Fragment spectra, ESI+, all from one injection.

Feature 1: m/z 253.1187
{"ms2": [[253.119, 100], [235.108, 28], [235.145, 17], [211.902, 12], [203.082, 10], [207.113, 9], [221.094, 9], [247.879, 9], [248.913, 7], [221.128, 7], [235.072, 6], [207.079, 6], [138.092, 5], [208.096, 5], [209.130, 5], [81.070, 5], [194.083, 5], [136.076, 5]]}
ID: Ion formula probably C12H17N2O4+. Retention 66 s.

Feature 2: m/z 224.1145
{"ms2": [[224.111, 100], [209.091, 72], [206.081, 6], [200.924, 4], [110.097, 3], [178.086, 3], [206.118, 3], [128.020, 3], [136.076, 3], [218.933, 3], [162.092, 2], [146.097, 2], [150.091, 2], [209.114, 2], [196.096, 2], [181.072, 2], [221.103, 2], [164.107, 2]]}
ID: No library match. Formula: undetermined. Retention 67 s.

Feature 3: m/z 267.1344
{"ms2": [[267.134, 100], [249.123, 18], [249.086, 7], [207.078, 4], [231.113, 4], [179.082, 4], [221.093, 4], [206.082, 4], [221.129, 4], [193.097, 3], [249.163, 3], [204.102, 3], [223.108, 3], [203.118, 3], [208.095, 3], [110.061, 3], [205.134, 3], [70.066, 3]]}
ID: C13H19N2O4+; most likely C13H18N2O4 as [M+H]+. No structure assigned. A better scan would help confirm this. (p = 0.74). Retention 68 s.
Candidates for C13H18N2O4 [M+H]+, with the chance of each: COc1cc(OC)nc(C2CCCCC2C(=O)O)n1: 31%; other: 69%
Peaks: m/z 70.066 C4H8N+; m/z 110.061 C6H8NO+; m/z 179.082 C9H11N2O2+ loss of C4H8O2; m/z 193.097 C10H13N2O2+ loss of C3H6O2; m/z 203.118 C12H15N2O+ loss of CH2O2 + H2O; m/z 204.102 C12H14NO2+ loss of CH5NO2; m/z 205.134 C12H17N2O+ loss of CH2O3; m/z 206.082 C11H12NO3+ loss of C2H7NO; m/z 207.078 C10H11N2O3+ loss of C3H8O; m/z 221.093 C11H13N2O3+ loss of C2H6O; m/z 221.129 C12H17N2O2+ loss of CH2O2; m/z 223.108 C11H15N2O3+ loss of C2H4O; m/z 231.113 C13H15N2O2+ loss of 2 H2O; m/z 267.134 precursor

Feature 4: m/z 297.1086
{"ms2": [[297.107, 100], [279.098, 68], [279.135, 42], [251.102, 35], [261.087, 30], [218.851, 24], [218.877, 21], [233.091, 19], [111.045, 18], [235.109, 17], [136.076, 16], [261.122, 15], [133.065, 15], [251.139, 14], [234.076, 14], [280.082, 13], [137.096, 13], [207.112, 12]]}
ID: C13H17N2O6+; most likely C13H16N2O6 as [M+H]+. No structure assigned. Retention 68 s.

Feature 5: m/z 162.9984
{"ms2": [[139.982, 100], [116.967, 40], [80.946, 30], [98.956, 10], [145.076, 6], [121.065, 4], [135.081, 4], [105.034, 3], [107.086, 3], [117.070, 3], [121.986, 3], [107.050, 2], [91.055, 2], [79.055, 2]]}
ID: Likely inorganic or metal-containing ion. (p = 0.80). Retention 69 s.

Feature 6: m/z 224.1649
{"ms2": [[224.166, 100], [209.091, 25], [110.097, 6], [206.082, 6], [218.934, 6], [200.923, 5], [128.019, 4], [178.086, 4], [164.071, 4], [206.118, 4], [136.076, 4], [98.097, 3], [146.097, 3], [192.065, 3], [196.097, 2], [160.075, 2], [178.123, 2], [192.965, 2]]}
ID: Ion formula probably C13H22NO2+. A better scan would help confirm this. Retention 69 s.

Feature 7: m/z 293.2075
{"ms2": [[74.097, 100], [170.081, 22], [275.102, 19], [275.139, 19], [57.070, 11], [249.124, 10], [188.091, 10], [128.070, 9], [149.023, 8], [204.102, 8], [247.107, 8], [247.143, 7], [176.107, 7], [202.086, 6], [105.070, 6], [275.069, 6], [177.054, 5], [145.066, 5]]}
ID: Ion formula probably C13H29N2O5+. This ion alone may not settle the call. (p = 0.62). Retention 70 s.
Peaks: m/z 57.070 C4H9+; m/z 74.097 C4H12N+; m/z 105.070 C8H9+; m/z 128.070 C6H10NO2+; m/z 145.066 C10H9O+; m/z 176.107 C11H14NO+

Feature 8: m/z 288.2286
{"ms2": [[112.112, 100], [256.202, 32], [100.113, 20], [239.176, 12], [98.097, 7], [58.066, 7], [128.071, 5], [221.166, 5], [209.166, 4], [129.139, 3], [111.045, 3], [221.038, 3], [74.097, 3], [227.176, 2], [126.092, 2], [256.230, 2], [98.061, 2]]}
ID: Ion formula probably C14H30N3O3+. (p = 0.58). Retention 71 s.
Peaks: m/z 58.066 C3H8N+; m/z 98.097 C6H12N+; m/z 100.113 C6H14N+; m/z 112.112 C7H14N+; m/z 128.071 C6H10NO2+; m/z 221.166 C13H21N2O+ loss of CH9NO2; m/z 239.176 C13H23N2O2+ loss of CH7NO

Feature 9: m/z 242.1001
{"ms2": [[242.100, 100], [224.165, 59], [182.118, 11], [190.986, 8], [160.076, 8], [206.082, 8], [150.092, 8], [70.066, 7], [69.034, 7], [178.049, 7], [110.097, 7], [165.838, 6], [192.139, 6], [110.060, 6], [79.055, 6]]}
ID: Composition C9H17NNaO5+; not identified further. This ion alone may not settle the call. Retention 71 s.

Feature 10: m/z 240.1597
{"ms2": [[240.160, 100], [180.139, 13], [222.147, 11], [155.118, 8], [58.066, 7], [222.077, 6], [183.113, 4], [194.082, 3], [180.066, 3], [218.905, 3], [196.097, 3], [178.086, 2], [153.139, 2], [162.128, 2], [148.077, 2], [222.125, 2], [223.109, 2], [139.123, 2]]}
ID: Composition C13H22NO3+; not identified further. Retention 73 s.

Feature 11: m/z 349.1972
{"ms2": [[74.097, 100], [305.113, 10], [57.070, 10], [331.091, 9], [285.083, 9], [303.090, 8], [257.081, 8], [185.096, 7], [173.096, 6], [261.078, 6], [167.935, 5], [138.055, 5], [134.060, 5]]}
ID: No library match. Formula candidates: C15H29N2O7+ (score 0.19, explains 37%). Small ions: 138.055 C7H8NO2+, 74.097 C4H12N+, 57.070 C4H9+. Retention 73 s.

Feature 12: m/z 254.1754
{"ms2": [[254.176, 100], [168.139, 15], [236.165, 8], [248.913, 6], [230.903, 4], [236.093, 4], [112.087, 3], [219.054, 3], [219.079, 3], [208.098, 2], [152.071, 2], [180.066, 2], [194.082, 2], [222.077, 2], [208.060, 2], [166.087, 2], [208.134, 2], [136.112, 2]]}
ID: Ion formula probably C14H24NO3+. This ion alone may not settle the call. Retention 76 s.

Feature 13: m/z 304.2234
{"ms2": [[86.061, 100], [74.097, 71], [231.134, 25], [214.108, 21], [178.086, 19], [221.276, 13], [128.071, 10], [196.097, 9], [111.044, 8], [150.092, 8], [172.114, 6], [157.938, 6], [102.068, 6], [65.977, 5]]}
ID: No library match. Formula candidates: C14H30N3O4+ (score 0.38, explains 55%). Small ions: 111.044 C6H7O2+, 86.061 C4H8NO+, 74.097 C4H12N+. Retention 77 s.

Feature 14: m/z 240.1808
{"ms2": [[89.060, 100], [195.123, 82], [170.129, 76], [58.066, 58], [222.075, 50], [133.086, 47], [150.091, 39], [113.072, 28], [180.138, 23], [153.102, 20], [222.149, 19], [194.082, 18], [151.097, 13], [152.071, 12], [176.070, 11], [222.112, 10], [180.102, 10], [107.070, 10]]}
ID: Ion formula probably C10H26NO5+. The call may need more than this one scan. Retention 78 s.

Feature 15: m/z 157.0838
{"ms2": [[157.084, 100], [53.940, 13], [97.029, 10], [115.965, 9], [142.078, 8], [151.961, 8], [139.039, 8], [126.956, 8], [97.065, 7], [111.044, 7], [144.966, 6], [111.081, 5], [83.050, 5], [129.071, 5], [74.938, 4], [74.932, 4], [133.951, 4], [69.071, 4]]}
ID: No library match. Formula: undetermined. Small ions: 111.044 C6H7O2+, 97.029 C5H5O2+, 83.050 C5H7O+. Retention 79 s.

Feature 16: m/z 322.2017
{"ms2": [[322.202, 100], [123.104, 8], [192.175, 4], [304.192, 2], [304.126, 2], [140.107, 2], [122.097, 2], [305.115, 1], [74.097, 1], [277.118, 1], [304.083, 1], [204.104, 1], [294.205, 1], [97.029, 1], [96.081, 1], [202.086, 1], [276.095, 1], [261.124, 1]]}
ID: C18H28NO4+; most likely C18H27NO4 as [M+H]+. No structure assigned. (p = 0.74). Retention 79 s.
Candidates for C18H27NO4 [M+H]+, with the chance of each: 3,6-Ditigloyloxytropane, CC=C(C)C(=O)OC1CC2CC(OC(=O)C(C)=CC)C(C1)N2C: 9%; CC(C)=CC(=O)OCC1CCN2CCC(OC(=O)C=C(C)C)C12: 4%; other: 87%
Peaks: m/z 74.097 C4H12N+; m/z 96.081 C6H10N+; m/z 97.029 C5H5O2+; m/z 122.097 C8H12N+; m/z 140.107 C8H14NO+; m/z 192.175 C13H22N+; m/z 304.192 C18H26NO3+ loss of H2O; m/z 322.202 precursor

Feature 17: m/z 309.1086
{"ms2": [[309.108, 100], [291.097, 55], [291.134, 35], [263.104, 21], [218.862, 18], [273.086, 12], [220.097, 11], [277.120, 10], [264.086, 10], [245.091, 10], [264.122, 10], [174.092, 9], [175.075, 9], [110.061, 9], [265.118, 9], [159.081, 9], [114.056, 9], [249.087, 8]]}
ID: C14H17N2O6+; most likely C14H16N2O6 as [M+H]+. No structure assigned. Retention 79 s.

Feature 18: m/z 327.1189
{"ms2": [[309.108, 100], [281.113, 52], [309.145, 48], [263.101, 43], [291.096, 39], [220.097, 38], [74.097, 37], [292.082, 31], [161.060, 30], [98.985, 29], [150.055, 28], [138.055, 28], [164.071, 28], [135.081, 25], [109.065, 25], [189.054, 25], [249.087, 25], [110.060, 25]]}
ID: Ion formula probably C14H19N2O7+. A better scan would help confirm this. (p = 0.81). Retention 81 s.
Candidates for C14H18N2O7 [M+H]+, with the chance of each: Humilixanthin, O=C(O)C1=CC(=CC=NC(CCCO)C(=O)O)CC(C(=O)O)N1: 21%; other: 79%
Peaks: m/z 74.097 C4H12N+; m/z 109.065 C7H9O+; m/z 110.060 C6H8NO+; m/z 135.081 C9H11O+; m/z 138.055 C7H8NO2+; m/z 150.055 C8H8NO2+; m/z 161.060 C10H9O2+; m/z 164.071 C9H10NO2+; m/z 220.097 C12H14NO3+; m/z 249.087 C12H13N2O4+ loss of C2H6O3; m/z 292.082 C14H14NO6+ loss of H2O + NH3

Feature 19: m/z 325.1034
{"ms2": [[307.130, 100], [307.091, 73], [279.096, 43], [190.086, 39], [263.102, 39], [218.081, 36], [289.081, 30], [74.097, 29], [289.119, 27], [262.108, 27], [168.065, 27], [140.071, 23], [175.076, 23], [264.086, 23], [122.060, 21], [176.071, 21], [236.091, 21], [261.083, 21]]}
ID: Ion formula probably C14H17N2O7+. A better scan would help confirm this. Retention 82 s.

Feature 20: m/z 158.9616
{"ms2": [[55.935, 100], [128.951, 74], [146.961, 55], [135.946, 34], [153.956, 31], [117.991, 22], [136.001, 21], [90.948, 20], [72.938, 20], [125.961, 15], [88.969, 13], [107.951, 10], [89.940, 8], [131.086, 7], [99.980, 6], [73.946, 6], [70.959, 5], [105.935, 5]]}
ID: Likely inorganic or metal-containing ion. (p = 0.80). Retention 83 s.

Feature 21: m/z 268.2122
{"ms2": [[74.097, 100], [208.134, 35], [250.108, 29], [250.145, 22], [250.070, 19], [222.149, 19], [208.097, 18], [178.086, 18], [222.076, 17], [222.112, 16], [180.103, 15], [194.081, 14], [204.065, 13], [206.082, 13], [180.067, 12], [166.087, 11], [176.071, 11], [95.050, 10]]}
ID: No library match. Formula: undetermined. Small ions: 74.097 C4H12N+. Retention 84 s.

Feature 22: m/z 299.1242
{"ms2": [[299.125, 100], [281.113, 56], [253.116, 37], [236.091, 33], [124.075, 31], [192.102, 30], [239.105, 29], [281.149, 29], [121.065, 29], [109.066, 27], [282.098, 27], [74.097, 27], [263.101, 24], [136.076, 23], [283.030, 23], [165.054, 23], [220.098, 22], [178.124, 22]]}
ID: C13H19N2O6+; most likely C13H18N2O6 as [M+H]+. No structure assigned. (p = 0.72). Retention 84 s.
Peaks: m/z 74.097 C4H12N+; m/z 109.066 C7H9O+; m/z 121.065 C8H9O+; m/z 124.075 C7H10NO+; m/z 136.076 C8H10NO+; m/z 165.054 C9H9O3+; m/z 178.124 C11H16NO+; m/z 192.102 C11H14NO2+; m/z 220.098 C12H14NO3+ loss of CH5NO3; m/z 282.098 C13H16NO6+ loss of NH3; m/z 299.125 precursor

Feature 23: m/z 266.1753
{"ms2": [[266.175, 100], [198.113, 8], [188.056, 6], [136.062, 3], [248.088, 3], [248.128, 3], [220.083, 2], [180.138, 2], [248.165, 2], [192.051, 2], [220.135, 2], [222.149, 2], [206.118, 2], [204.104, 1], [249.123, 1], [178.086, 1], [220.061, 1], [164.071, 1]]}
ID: Ion formula probably C15H24NO3+. Retention 84 s.

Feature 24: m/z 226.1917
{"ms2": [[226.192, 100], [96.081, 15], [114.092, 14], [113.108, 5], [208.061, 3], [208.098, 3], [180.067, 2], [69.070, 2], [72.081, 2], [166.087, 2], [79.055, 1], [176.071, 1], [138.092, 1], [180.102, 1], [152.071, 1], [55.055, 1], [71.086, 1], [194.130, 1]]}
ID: C12H24N3O+; most likely C12H23N3O as [M+H]+. No structure assigned. (p = 0.72). Retention 84 s.
Peaks: m/z 55.055 C4H7+; m/z 69.070 C5H9+; m/z 71.086 C5H11+; m/z 72.081 C4H10N+; m/z 79.055 C6H7+; m/z 96.081 C6H10N+; m/z 113.108 C6H13N2+; m/z 114.092 C6H12NO+; m/z 138.092 C8H12NO+ loss of C4H12N2; m/z 226.192 precursor

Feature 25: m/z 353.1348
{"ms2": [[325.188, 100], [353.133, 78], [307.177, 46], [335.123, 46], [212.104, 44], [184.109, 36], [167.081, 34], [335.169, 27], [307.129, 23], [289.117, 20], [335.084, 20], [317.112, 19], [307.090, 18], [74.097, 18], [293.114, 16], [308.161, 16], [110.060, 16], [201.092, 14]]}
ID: Composition C16H21N2O7+; not identified further. A better scan would help confirm this. Retention 87 s.

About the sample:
Source given for the study: environmental samples
MS platform: Q Exactive HF
Preparation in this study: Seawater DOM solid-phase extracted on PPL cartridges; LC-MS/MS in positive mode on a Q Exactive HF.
Sample metadata: material: seawater dissolved organic matter; extract: PPL solid-phase extraction; method: LC-MS/MS positive mode, Q Exactive HF; setting: incubation experiment E2
Dataset: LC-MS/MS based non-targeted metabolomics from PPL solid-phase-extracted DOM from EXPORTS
Tags: DOM, LC-MS/MS
Accession: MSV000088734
